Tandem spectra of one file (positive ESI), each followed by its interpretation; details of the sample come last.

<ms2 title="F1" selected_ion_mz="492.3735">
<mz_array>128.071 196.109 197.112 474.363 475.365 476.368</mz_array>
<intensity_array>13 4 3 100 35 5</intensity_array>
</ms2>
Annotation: C29H50NO5+; most likely C29H49NO5 as [M+H]+. No structure assigned. Retention time: 3.9 min.

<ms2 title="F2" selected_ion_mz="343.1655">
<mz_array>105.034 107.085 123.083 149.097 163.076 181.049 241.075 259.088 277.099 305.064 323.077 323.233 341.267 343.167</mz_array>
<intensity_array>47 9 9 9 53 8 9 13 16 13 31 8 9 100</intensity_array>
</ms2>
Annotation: C19H23N2O4+; most likely C19H22N2O4 as [M+H]+. No structure assigned. Retention time: 3.9 min.
Peak assignments: 105.034 = C7H5O+; 107.085 = C8H11+; 149.097 = C10H13O+; 163.076 = C10H11O2+; 181.049 = C9H9O4+; 241.075 = C17H9N2+; 259.088 = C17H11N2O+ (loss of C2H12O3); 277.099 = C17H13N2O2+ (loss of C2H10O2); 343.167 = precursor

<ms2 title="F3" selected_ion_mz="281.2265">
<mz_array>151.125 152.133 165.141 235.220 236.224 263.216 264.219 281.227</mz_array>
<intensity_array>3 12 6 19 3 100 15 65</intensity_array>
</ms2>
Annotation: Losses from the precursor: H2O to 263.216, CH2O2 to 235.220. Retention time: 4.1 min.

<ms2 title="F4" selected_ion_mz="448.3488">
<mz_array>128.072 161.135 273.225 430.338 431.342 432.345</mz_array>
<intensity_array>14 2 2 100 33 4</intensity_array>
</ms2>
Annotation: Tentative composition C26H46N3O3+. This scan alone may not settle the call. Retention time: 4.1 min.
Peak assignments: 128.072 = C6H10NO2+; 430.338 = C26H44N3O2+ (loss of H2O)

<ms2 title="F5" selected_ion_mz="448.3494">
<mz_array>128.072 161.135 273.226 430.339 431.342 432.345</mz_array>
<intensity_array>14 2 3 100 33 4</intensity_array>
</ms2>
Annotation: Tentative composition C26H46N3O3+. This scan alone may not settle the call. Retention time: 4.1 min.
Peak assignments: 128.072 = C6H10NO2+; 430.339 = C26H44N3O2+ (loss of H2O)

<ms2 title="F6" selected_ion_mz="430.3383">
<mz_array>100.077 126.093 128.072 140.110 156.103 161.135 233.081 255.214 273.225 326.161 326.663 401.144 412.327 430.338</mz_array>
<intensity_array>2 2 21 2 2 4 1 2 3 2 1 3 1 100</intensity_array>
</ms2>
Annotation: Fragments with one fitting formula: 126.093 C7H12NO+, 100.077 C5H10NO+. Retention time: 4.1 min.

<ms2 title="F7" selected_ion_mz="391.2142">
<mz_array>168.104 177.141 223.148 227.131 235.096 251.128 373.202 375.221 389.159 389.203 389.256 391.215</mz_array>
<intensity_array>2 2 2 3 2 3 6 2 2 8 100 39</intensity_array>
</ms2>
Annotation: Tentative composition C20H32NaO6+. This scan alone may not settle the call. Some main peaks are unassigned, so the spectrum may be mixed. Retention time: 4.2 min.

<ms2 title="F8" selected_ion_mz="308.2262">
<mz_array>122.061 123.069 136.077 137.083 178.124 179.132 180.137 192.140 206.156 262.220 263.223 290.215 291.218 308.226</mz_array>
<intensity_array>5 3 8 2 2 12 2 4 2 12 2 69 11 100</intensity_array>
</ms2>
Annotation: Formula candidates: C15H34NO3S+, score 0.19. Losses from the precursor: H2O to 290.215, CH2O2 to 262.220. Retention time: 4.2 min.

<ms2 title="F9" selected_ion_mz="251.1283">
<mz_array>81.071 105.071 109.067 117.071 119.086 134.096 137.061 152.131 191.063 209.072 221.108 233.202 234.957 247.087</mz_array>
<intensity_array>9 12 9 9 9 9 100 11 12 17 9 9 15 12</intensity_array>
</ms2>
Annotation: Tentative composition C14H19O4+. This scan alone may not settle the call. Retention time: 4.3 min.
Peak assignments: 81.071 = C6H9+; 117.071 = C9H9+; 119.086 = C9H11+; 137.061 = C8H9O2+

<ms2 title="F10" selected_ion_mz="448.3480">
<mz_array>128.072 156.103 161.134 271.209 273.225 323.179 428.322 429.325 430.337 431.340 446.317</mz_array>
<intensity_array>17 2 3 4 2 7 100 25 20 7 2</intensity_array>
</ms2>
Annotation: The ion is C27H46NO4+. Some main peaks are unassigned, so the spectrum may be mixed. Retention time: 4.3 min.

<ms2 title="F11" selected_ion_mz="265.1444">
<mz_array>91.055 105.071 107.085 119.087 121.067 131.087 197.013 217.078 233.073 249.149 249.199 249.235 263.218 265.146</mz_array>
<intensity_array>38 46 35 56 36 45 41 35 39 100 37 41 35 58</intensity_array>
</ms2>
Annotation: Losses from the precursor: C6H10O4 to 119.087. Retention time: 4.3 min.

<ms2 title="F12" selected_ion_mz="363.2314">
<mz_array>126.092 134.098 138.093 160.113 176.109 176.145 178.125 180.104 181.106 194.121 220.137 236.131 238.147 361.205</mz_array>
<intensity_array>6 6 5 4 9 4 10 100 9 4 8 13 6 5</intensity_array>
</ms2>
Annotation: Formula candidates: C17H35N2O4S+, score 0.12. Retention time: 4.3 min.

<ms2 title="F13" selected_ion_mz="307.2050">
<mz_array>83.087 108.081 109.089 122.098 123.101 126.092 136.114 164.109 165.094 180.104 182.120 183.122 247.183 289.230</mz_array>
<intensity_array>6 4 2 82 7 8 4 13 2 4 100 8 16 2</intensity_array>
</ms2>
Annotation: Tentative composition C17H27N2O3+. This ion alone may not settle the call. Some main peaks are unassigned, so the spectrum may be mixed. Retention time: 4.3 min.

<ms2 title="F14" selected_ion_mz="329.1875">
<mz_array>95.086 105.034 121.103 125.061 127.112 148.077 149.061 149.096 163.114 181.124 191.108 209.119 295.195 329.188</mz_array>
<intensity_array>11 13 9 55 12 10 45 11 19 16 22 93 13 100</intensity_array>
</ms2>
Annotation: Fragments with one fitting formula: 121.103 C9H13+, 95.086 C7H11+. Retention time: 4.3 min.

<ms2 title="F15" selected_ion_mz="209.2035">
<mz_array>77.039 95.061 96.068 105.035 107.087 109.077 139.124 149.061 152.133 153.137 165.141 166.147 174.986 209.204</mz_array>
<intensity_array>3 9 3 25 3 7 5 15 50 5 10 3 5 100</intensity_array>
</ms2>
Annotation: Fragments with one fitting formula: 139.124 C8H15N2+, 109.077 C6H9N2+, 107.087 C8H11+, 95.061 C5H7N2+. Retention time: 4.4 min.

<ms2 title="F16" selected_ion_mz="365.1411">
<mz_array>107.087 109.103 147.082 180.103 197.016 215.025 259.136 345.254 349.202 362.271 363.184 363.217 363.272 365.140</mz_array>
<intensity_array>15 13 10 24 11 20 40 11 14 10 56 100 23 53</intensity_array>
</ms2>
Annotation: Fragments with one fitting formula: 109.103 C8H13+, 107.087 C8H11+. Retention time: 4.4 min.

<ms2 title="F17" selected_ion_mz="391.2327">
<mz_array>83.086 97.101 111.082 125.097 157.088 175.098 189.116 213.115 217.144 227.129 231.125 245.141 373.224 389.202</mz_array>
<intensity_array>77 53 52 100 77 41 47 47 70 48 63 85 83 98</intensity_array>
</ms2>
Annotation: Tentative composition C19H35O8+. This scan alone may not settle the call. Retention time: 4.4 min.

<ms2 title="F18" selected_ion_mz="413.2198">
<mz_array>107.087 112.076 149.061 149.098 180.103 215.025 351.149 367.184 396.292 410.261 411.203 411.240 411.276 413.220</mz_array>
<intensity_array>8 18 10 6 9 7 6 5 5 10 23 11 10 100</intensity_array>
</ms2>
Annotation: No confident match or formula. Retention time: 4.4 min.

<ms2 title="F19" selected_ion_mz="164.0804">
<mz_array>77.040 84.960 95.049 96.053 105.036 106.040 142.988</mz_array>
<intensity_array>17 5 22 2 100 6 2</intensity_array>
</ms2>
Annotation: Tentative composition C10H11O2+. What was isolated is the M+1 isotope of that ion. Retention time: 4.4 min.

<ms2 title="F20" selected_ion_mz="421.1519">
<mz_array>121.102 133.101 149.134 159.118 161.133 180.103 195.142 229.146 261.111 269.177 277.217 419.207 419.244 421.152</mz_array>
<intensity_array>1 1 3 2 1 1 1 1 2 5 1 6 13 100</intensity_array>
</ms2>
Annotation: Fragments with one fitting formula: 121.102 C9H13+. Retention time: 4.5 min.

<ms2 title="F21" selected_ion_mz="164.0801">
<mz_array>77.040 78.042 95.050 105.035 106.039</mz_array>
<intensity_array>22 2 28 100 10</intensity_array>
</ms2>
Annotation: Tentative composition C10H11O2+. What was isolated is the M+1 isotope of that ion. Retention time: 4.5 min.

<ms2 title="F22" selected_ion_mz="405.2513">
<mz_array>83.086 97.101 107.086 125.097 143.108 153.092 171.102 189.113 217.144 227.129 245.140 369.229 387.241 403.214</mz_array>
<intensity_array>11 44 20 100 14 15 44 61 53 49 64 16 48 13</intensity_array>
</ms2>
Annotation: Tentative composition C20H37O8+. Retention time: 4.7 min.
Peak assignments: 83.086 = C6H11+; 97.101 = C7H13+; 107.086 = C8H11+; 125.097 = C8H13O+; 143.108 = C8H15O2+; 153.092 = C9H13O2+; 171.102 = C9H15O3+; 189.113 = C9H17O4+; 217.144 = C11H21O4+; 227.129 = C12H19O4+; 245.140 = C12H21O5+; 369.229 = C20H33O6+ (loss of 2 H2O); 387.241 = C20H35O7+ (loss of H2O)

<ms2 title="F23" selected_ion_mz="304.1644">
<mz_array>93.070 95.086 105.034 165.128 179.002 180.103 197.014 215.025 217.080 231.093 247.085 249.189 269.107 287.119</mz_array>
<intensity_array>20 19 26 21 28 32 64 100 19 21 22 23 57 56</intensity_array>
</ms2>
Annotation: Fragments with one fitting formula: 95.086 C7H11+, 93.070 C7H9+. Retention time: 4.7 min.

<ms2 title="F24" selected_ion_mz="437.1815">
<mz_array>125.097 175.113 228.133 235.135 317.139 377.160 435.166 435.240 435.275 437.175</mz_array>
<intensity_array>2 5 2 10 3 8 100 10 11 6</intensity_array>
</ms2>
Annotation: Tentative composition C20H30NaO9+. This scan alone may not settle the call. Retention time: 4.8 min.

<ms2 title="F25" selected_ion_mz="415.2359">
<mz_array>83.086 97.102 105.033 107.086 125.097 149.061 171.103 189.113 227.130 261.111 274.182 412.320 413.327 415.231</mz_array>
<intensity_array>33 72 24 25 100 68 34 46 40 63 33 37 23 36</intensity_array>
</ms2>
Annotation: Tentative composition C21H35O8+. Retention time: 4.8 min.
Peak assignments: 83.086 = C6H11+; 97.102 = C7H13+; 105.033 = C7H5O+; 107.086 = C8H11+; 125.097 = C8H13O+; 149.061 = C9H9O2+; 189.113 = C9H17O4+; 415.231 = precursor

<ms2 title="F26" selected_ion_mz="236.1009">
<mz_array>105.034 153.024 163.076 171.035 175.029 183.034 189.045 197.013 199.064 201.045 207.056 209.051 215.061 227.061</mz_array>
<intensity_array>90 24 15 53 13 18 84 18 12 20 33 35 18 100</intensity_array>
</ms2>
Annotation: Unknown. Retention time: 4.8 min.

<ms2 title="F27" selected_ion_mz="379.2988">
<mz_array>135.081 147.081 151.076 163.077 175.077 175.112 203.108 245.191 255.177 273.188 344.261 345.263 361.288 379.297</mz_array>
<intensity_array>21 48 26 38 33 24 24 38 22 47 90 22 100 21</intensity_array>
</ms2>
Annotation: Tentative composition C22H39N2O3+. This scan alone may not settle the call. Retention time: 4.8 min.
Peak assignments: 135.081 = C9H11O+; 147.081 = C10H11O+; 151.076 = C9H11O2+; 163.077 = C10H11O2+; 175.077 = C11H11O2+; 175.112 = C12H15O+; 203.108 = C13H15O2+; 245.191 = C17H25O+; 344.261 = C22H34NO2+ (loss of H2O + NH3); 361.288 = C22H37N2O2+ (loss of H2O); 379.297 = precursor

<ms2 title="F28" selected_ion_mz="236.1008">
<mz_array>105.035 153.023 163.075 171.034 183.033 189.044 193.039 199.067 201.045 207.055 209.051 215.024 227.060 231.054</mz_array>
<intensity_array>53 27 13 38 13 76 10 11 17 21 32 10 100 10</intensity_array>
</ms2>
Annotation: No confident match or formula. Retention time: 4.8 min.

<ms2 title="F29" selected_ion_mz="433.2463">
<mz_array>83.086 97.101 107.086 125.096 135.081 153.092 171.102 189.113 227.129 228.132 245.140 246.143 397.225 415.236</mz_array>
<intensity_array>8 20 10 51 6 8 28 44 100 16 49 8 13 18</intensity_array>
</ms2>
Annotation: Reads as magnesium adduct ion (MgC18H39N3O5S+). Retention time: 4.8 min.

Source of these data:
Source: Homo sapiens
Acquired on: impact
Preparation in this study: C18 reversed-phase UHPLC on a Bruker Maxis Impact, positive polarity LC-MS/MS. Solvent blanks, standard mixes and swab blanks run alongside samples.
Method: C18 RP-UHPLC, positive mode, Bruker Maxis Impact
Material: Stool
Data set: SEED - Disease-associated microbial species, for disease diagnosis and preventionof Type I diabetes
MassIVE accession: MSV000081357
